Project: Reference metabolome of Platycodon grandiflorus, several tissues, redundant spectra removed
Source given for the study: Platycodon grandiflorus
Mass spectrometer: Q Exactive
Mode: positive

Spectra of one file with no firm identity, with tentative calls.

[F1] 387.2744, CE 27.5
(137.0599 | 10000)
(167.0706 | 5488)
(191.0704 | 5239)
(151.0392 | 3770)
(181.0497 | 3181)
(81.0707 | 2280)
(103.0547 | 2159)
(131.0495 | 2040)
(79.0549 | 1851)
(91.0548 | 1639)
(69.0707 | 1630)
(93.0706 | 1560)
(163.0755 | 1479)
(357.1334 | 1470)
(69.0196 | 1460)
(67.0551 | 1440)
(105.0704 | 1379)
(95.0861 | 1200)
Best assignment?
Low-mass fragments fit 105.0704 C8H9+, 103.0547 C8H7+, 95.0861 C7H11+, 93.0706 C7H9+, 91.0548 C7H7+, 79.0549 C6H7+. Formula: undetermined. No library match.

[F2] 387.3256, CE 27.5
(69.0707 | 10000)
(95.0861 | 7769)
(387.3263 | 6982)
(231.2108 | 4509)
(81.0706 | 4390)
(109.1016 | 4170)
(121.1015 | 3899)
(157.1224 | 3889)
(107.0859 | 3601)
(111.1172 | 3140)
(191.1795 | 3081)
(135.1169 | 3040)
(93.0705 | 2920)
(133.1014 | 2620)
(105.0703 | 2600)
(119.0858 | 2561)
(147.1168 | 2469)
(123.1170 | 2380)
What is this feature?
Ion formula probably C26H43O2+.
Peak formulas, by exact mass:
  69.0707 C5H9+
  81.0706 C6H9+
  93.0705 C7H9+
  95.0861 C7H11+
  105.0703 C8H9+
  107.0859 C8H11+
  109.1016 C8H13+
  111.1172 C8H15+
  119.0858 C9H11+
  121.1015 C9H13+
  123.1170 C9H15+
  133.1014 C10H13+
  135.1169 C10H15+
  147.1168 C11H15+
  157.1224 C9H17O2+
  191.1795 C14H23+
  231.2108 C17H27+
  387.3263 C26H43O2+ (precursor)

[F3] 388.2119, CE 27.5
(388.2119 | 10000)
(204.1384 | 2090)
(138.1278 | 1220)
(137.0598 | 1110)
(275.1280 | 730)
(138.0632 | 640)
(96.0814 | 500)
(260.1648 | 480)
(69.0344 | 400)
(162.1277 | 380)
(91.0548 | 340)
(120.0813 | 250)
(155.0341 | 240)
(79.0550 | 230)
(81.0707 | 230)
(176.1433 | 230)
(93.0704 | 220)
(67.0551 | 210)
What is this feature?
[M+H]+ of C22H29NO5; a weak lead is Stemofoline, CCCCC12C3CC4C5C(C)C(=C6OC(=O)C(C)=C6OC)OC5(O3)C1CCN42 or something close to it.
Possible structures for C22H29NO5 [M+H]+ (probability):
  33% Stemofoline, CCCCC12C3CC4C5C(C)C(=C6OC(=O)C(C)=C6OC)OC5(O3)C1CCN42
  67% something else
Peak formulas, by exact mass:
  67.0551 C5H7+
  69.0344 C4H5O+
  79.0550 C6H7+
  81.0707 C6H9+
  91.0548 C7H7+
  93.0704 C7H9+
  96.0814 C6H10N+
  120.0813 C8H10N+
  137.0598 C8H9O2+
  138.1278 C9H16N+
  155.0341 C7H7O4+
  162.1277 C11H16N+
  176.1433 C12H18N+
  204.1384 C13H18NO+
  260.1648 C16H22NO2+
  275.1280 C16H19O4+
  388.2119 C22H30NO5+ (precursor)

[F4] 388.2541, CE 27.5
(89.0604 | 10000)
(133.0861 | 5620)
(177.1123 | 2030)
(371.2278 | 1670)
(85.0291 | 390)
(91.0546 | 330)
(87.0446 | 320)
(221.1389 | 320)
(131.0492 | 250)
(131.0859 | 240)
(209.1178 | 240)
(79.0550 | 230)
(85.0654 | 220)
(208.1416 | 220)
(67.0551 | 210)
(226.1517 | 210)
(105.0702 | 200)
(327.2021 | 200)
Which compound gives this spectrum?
Likely Octaethylene glycol, OCCOCCOCCOCCOCCOCCOCCOCCO (C16H34O9, [M+NH4]+). Class: Organooxygen compounds.
Possible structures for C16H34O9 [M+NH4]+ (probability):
  88% Octaethylene glycol, OCCOCCOCCOCCOCCOCCOCCOCCO
  12% something else
Peak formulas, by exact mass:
  89.0604 C4H9O2+
  133.0861 C6H13O3+
  177.1123 C8H17O4+
  371.2278 C16H35O9+

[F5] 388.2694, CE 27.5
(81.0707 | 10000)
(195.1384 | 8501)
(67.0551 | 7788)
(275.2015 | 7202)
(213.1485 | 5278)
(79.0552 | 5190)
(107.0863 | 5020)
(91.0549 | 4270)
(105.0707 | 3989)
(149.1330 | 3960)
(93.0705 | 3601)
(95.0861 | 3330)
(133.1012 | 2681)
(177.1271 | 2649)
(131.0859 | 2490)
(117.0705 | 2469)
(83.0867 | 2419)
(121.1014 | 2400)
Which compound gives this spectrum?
Likely formula C20H34O6 ([M+NH4]+, ion C20H38NO6+).
Peak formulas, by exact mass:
  67.0551 C5H7+
  79.0552 C6H7+
  81.0707 C6H9+
  83.0867 C6H11+
  91.0549 C7H7+
  93.0705 C7H9+
  95.0861 C7H11+
  105.0707 C8H9+
  107.0863 C8H11+
  117.0705 C9H9+
  121.1014 C9H13+
  131.0859 C10H11+
  133.1012 C10H13+
  149.1330 C11H17+
  177.1271 C12H17O+
  195.1384 C12H19O2+
  213.1485 C12H21O3+
  275.2015 C18H27O2+

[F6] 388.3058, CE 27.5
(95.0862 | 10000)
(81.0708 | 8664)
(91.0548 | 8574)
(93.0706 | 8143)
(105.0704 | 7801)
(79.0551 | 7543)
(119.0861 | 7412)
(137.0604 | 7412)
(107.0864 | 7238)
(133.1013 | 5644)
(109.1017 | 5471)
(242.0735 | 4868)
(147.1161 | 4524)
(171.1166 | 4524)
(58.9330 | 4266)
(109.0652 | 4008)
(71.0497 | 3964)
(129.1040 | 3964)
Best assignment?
Ion formula probably C21H42NO5+.
Peak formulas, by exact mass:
  71.0497 C4H7O+
  79.0551 C6H7+
  81.0708 C6H9+
  91.0548 C7H7+
  93.0706 C7H9+
  95.0862 C7H11+
  105.0704 C8H9+
  107.0864 C8H11+
  109.0652 C7H9O+
  109.1017 C8H13+
  119.0861 C9H11+
  133.1013 C10H13+
  137.0604 C8H9O2+
  171.1166 C13H15+

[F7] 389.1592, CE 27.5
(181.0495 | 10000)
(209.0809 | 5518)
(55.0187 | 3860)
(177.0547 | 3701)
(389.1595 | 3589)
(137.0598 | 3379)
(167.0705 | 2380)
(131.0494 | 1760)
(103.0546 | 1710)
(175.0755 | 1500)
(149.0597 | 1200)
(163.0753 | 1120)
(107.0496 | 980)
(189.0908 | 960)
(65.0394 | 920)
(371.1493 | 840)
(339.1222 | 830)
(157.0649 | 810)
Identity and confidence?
Likely formula C21H24O7 ([M+H]+, ion C21H25O7+). Class: Furanoid lignans.
Possible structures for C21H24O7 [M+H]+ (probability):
  12% Medioresil, COc1cc(C2OCC3C(c4cc(OC)c(O)c(OC)c4)OCC23)ccc1O
  11% COc1cc(CC2COCC2C(=O)c2cc(OC)c(O)c(OC)c2)ccc1O (in silico)
  77% something else
Peak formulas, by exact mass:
  55.0187 C3H3O+
  65.0394 C5H5+
  103.0546 C8H7+
  107.0496 C7H7O+
  131.0494 C9H7O+
  137.0598 C8H9O2+
  149.0597 C9H9O2+
  157.0649 C11H9O+
  163.0753 C10H11O2+
  167.0705 C9H11O3+
  175.0755 C11H11O2+
  177.0547 C10H9O3+
  181.0495 C9H9O4+
  189.0908 C12H13O2+
  209.0809 C11H13O4+
  371.1493 C21H23O6+
  389.1595 C21H25O7+ (precursor)

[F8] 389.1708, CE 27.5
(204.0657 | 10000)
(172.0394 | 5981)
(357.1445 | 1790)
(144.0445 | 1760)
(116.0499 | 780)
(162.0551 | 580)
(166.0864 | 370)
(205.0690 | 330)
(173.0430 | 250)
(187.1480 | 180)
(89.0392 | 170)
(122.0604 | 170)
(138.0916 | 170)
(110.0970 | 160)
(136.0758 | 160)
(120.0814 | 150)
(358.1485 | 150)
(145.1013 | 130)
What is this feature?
Likely formula C20H24N2O6 ([M+H]+, ion C20H25N2O6+).
Peak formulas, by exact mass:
  116.0499 C8H6N+
  144.0445 C9H6NO+
  162.0551 C9H8NO2+
  172.0394 C10H6NO2+
  204.0657 C11H10NO3+
  357.1445 C19H21N2O5+

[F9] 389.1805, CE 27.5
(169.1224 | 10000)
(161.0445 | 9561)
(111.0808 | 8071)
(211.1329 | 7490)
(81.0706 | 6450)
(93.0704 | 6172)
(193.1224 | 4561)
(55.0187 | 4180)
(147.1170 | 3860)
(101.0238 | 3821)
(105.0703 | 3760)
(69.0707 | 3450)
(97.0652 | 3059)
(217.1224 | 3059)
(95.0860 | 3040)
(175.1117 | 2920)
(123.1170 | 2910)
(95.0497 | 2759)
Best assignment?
Likely formula C18H28O9 ([M+H]+, ion C18H29O9+).
Peak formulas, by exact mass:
  55.0187 C3H3O+
  69.0707 C5H9+
  81.0706 C6H9+
  93.0704 C7H9+
  95.0497 C6H7O+
  95.0860 C7H11+
  97.0652 C6H9O+
  101.0238 C4H5O3+
  105.0703 C8H9+
  111.0808 C7H11O+
  123.1170 C9H15+
  147.1170 C11H15+
  161.0445 C6H9O5+
  169.1224 C10H17O2+
  175.1117 C12H15O+
  193.1224 C12H17O2+
  211.1329 C12H19O3+

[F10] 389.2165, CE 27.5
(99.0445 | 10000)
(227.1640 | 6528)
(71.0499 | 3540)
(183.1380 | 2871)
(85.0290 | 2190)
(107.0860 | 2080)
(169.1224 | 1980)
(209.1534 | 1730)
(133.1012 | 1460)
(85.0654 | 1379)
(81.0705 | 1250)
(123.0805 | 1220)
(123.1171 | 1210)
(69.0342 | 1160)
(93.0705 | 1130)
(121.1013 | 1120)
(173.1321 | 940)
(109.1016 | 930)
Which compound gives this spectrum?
Likely formula C19H32O8 ([M+H]+, ion C19H33O8+).
Peak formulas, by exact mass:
  69.0342 C4H5O+
  71.0499 C4H7O+
  81.0705 C6H9+
  85.0290 C4H5O2+
  85.0654 C5H9O+
  93.0705 C7H9+
  99.0445 C5H7O2+
  107.0860 C8H11+
  109.1016 C8H13+
  121.1013 C9H13+
  123.0805 C8H11O+
  123.1171 C9H15+
  133.1012 C10H13+
  169.1224 C10H17O2+
  173.1321 C13H17+
  183.1380 C11H19O2+
  209.1534 C13H21O2+
  227.1640 C13H23O3+

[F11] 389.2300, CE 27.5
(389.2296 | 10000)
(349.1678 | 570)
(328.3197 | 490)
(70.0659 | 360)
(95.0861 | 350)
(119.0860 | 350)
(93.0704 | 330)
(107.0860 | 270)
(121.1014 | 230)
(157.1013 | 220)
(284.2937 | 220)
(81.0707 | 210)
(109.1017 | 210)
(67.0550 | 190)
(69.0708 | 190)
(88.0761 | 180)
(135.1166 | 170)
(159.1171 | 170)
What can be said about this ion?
Low-mass fragments fit 159.1171 C12H15+, 157.1013 C12H13+, 121.1014 C9H13+, 119.0860 C9H11+, 109.1017 C8H13+, 107.0860 C8H11+, 95.0861 C7H11+, 93.0704 C7H9+, 88.0761 C4H10NO+. Formula: undetermined. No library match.

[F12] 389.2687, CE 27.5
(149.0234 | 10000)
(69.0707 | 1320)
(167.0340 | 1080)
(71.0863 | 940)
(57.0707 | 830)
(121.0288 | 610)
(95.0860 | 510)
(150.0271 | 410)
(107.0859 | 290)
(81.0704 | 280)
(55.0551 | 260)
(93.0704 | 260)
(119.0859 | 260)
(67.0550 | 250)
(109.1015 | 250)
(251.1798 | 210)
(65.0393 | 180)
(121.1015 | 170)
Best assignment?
Likely formula C24H36O4 ([M+H]+, ion C24H37O4+).
Possible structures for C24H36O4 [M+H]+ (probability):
  13% 2-O-(2-cyclohexylethyl) 1-O-octyl benzene-1,2-dicarboxylate, CCCCCCCCOC(=O)c1ccccc1C(=O)OCCC1CCCCC1
  13% CCCCC(CC)COC(=O)c1ccccc1C(=O)OCCC1CCCCC1
  5% 2-O-(2-ethylcyclohexyl) 1-O-octyl benzene-1,2-dicarboxylate, CCCCCCCCOC(=O)c1ccccc1C(=O)OC1CCCCC1CC
  69% something else
Peak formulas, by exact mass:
  57.0707 C4H9+
  69.0707 C5H9+
  71.0863 C5H11+
  95.0860 C7H11+
  121.0288 C7H5O2+
  149.0234 C8H5O3+
  167.0340 C8H7O4+

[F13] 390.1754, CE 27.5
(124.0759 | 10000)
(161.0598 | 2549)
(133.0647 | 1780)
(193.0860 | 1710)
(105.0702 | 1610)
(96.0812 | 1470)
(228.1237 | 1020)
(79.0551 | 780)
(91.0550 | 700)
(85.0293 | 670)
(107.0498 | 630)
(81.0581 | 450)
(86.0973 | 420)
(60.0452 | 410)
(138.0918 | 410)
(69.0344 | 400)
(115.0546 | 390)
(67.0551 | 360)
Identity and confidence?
Precursor loses C6H10O5 to 228.1237. Low-mass fragments fit 133.0647 C9H9O+, 124.0759 C7H10NO+, 107.0498 C7H7O+, 105.0702 C8H9+, 96.0812 C6H10N+. Tentative formulas, best first: C17H28NO9+ (68% of fragment height). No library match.

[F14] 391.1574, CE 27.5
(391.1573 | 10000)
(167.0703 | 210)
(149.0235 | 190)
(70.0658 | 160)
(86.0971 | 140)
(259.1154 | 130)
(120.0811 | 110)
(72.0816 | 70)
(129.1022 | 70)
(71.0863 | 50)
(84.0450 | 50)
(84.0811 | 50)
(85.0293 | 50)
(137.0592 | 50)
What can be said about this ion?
Likely metal adduct ion.

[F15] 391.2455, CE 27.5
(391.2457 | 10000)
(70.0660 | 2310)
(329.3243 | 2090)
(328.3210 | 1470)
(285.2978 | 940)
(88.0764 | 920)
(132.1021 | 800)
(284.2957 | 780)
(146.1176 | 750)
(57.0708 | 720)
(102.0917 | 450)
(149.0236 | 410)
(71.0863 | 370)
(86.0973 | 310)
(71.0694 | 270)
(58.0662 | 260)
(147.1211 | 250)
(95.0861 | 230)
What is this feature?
Low-mass fragments fit 146.1176 C7H16NO2+, 132.1021 C6H14NO2+, 102.0917 C5H12NO+, 95.0861 C7H11+, 88.0764 C4H10NO+. Formula: undetermined. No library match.

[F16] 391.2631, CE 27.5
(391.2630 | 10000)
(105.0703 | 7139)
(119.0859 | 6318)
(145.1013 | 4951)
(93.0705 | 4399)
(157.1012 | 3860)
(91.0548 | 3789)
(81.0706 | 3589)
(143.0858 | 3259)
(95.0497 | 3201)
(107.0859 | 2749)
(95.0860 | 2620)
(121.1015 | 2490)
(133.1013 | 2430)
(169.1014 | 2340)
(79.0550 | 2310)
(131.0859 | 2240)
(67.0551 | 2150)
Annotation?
Ion formula probably C27H35O2+.
Peak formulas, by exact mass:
  67.0551 C5H7+
  79.0550 C6H7+
  81.0706 C6H9+
  91.0548 C7H7+
  93.0705 C7H9+
  95.0497 C6H7O+
  95.0860 C7H11+
  105.0703 C8H9+
  107.0859 C8H11+
  119.0859 C9H11+
  121.1015 C9H13+
  131.0859 C10H11+
  133.1013 C10H13+
  143.0858 C11H11+
  145.1013 C11H13+
  157.1012 C12H13+
  169.1014 C13H13+
  391.2630 C27H35O2+ (precursor)

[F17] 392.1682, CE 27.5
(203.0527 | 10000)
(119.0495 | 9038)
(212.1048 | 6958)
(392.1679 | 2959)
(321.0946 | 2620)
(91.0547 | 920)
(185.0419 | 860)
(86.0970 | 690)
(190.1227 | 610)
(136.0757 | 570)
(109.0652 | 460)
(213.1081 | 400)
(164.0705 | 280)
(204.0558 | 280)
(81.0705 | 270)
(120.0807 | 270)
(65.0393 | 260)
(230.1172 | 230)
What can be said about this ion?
Ion formula probably C18H27NNaO7+.
Peak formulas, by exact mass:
  86.0970 C5H12N+
  91.0547 C7H7+
  109.0652 C7H9O+
  119.0495 C8H7O+
  136.0757 C8H10NO+
  185.0419 C6H10NaO5+
  190.1227 C12H16NO+
  203.0527 C6H12NaO6+
  212.1048 C12H15NNaO+
  321.0946 C14H18NaO7+
  392.1679 C18H27NNaO7+ (precursor)

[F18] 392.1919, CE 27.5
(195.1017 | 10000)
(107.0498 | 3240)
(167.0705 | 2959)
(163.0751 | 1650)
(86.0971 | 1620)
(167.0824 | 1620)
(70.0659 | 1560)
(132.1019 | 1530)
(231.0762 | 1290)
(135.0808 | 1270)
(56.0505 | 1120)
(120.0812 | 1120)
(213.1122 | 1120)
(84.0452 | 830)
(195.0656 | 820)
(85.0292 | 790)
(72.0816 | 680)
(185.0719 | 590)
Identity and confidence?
Low-mass fragments fit 167.0824 C8H11N2O2+, 135.0808 C9H11O+, 132.1019 C6H14NO2+, 120.0812 C8H10N+, 107.0498 C7H7O+, 86.0971 C5H12N+. Formula: undetermined. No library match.

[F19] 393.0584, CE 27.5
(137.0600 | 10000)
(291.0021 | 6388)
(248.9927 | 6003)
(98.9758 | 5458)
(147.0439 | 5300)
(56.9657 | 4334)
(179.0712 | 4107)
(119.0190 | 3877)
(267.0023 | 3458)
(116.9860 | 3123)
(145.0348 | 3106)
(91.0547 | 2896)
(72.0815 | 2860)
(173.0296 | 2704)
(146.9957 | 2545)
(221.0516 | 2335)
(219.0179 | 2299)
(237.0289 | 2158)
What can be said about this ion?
Low-mass fragments fit 137.0600 C8H9O2+, 91.0547 C7H7+. Formula: undetermined. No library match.

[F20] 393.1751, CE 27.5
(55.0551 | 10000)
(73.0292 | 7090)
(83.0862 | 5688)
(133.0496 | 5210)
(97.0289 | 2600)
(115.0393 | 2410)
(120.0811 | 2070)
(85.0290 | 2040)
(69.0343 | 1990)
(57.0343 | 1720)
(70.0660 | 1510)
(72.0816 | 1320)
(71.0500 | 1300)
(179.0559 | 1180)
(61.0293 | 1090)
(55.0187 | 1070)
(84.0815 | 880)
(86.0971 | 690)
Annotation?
Low-mass fragments fit 133.0496 C5H9O4+, 120.0811 C8H10N+, 115.0393 C5H7O3+, 97.0289 C5H5O2+, 86.0971 C5H12N+, 85.0290 C4H5O2+, 84.0815 C5H10N+, 83.0862 C6H11+. Formula: undetermined. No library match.

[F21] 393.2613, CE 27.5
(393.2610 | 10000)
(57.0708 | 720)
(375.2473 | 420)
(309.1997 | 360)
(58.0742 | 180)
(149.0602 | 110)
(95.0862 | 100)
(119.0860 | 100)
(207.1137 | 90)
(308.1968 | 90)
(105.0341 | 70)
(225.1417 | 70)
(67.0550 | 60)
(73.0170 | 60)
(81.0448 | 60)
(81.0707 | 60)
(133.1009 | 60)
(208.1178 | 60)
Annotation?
Ion formula probably C21H38NaO5+.
Peak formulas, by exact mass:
  57.0708 C4H9+
  67.0550 C5H7+
  81.0707 C6H9+
  95.0862 C7H11+
  105.0341 C7H5O+
  119.0860 C9H11+
  133.1009 C10H13+
  149.0602 C9H9O2+
  393.2610 C21H38NaO5+ (precursor)

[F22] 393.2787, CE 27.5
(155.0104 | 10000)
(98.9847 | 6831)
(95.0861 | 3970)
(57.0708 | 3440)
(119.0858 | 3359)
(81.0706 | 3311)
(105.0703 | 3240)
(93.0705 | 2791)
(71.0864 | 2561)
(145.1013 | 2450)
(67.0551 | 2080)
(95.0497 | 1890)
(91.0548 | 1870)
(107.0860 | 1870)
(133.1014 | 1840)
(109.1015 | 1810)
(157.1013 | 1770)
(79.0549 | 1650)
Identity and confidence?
Low-mass fragments fit 157.1013 C12H13+, 145.1013 C11H13+, 133.1014 C10H13+, 119.0858 C9H11+, 109.1015 C8H13+, 107.0860 C8H11+, 105.0703 C8H9+, 95.0861 C7H11+, 95.0497 C6H7O+, 93.0705 C7H9+, 91.0548 C7H7+, 79.0549 C6H7+. Formula: undetermined. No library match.

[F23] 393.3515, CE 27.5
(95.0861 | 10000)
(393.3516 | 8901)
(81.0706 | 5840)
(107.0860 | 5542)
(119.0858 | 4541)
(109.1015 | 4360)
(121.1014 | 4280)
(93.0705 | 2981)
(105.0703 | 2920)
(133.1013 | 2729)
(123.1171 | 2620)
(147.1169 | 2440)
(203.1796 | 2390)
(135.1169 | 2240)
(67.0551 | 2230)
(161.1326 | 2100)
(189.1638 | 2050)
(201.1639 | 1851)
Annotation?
Ion formula probably C29H45+.
Peak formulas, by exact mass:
  67.0551 C5H7+
  81.0706 C6H9+
  93.0705 C7H9+
  95.0861 C7H11+
  105.0703 C8H9+
  107.0860 C8H11+
  109.1015 C8H13+
  119.0858 C9H11+
  121.1014 C9H13+
  123.1171 C9H15+
  133.1013 C10H13+
  135.1169 C10H15+
  147.1169 C11H15+
  161.1326 C12H17+
  189.1638 C14H21+
  201.1639 C15H21+
  203.1796 C15H23+
  393.3516 C29H45+ (precursor)

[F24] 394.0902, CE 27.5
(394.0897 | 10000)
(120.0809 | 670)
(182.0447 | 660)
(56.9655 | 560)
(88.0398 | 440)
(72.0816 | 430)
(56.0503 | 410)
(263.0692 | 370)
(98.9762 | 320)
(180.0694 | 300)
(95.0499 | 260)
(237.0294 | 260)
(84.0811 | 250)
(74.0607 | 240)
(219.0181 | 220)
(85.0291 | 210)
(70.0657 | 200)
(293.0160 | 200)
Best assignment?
Low-mass fragments fit 120.0809 C8H10N+, 95.0499 C6H7O+, 88.0398 C3H6NO2+, 85.0291 C4H5O2+, 84.0811 C5H10N+, 74.0607 C3H8NO+, 70.0657 C4H8N+. Formula: undetermined. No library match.

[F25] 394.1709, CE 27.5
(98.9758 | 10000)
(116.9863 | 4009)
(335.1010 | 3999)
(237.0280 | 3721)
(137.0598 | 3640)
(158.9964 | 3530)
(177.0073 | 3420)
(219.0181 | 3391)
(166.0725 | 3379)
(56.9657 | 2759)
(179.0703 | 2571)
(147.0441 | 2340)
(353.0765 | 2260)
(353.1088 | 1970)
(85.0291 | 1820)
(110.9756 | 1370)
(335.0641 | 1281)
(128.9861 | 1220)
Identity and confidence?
Low-mass fragments fit 166.0725 C6H8N5O+, 85.0291 C4H5O2+. Formula: undetermined. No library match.
